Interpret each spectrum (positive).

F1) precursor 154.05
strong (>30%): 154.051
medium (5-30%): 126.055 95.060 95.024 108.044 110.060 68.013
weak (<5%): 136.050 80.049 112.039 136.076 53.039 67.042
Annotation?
Fragments with one fitting formula: 110.060 C6H8NO+, 108.044 C6H6NO+, 95.024 C4H3N2O+. Elutes at 6.2 min.

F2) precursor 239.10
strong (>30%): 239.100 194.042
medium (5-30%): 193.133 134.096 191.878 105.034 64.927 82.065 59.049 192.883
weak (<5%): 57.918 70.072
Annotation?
Fragments with one fitting formula: 82.065 C5H8N+, 59.049 C3H7O+. Elutes at 6.1 min.

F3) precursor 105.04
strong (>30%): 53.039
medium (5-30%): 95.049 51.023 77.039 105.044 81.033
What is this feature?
Unassigned. Elutes at 6.2 min.

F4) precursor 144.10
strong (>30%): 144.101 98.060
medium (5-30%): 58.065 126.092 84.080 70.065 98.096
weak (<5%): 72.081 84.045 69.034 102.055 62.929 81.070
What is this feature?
Fragments with one fitting formula: 98.060 C5H8NO+, 84.080 C5H10N+, 70.065 C4H8N+. Often a marker: 84.080 (lysine or pipecolate immonium), 70.065 (proline immonium); isomers are possible. Elutes at 6.2 min.

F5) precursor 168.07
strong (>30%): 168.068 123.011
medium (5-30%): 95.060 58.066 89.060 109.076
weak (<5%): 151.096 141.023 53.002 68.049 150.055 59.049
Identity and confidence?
Fragments with one fitting formula: 109.076 C6H9N2+, 95.060 C5H7N2+, 89.060 C4H9O2+. Often a marker: 89.060 (polyethylene glycol unit); isomers are possible. Elutes at 6.1 min.

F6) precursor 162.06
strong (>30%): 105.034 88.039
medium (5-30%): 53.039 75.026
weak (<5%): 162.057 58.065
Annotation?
Fragments with one fitting formula: 88.039 C3H6NO2+, 53.039 C4H5+. Elutes at 6.2 min.

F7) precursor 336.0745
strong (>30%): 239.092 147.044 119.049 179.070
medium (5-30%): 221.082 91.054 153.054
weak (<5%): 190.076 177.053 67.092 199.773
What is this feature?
Fragments with one fitting formula: 153.054 C8H9O3+, 91.054 C7H7+. Often a marker: 91.054 (benzyl or tropylium); isomers are possible. Elutes at 6.1 min.

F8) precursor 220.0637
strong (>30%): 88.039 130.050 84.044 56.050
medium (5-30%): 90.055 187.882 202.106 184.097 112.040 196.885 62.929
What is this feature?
Fragments with one fitting formula: 130.050 C5H8NO3+, 88.039 C3H6NO2+, 84.044 C4H6NO+. Often a marker: 84.044 (glutamate or glutamine fragment); isomers are possible. Elutes at 6.2 min.

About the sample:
Source: Homo sapiens
Acquired on: Q Exactive
Preparation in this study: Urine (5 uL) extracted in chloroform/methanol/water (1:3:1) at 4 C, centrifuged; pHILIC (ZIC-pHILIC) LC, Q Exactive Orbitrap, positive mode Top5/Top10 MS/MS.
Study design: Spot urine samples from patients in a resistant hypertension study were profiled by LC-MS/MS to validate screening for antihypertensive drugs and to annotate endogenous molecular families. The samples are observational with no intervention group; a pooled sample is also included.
Sample metadata: clinical group: resistant hypertension patients; material: urine; method: pHILIC, Q Exactive, positive mode MS/MS; extract: chloroform/methanol/water (1:3:1); smoking: ExSmoker
Title: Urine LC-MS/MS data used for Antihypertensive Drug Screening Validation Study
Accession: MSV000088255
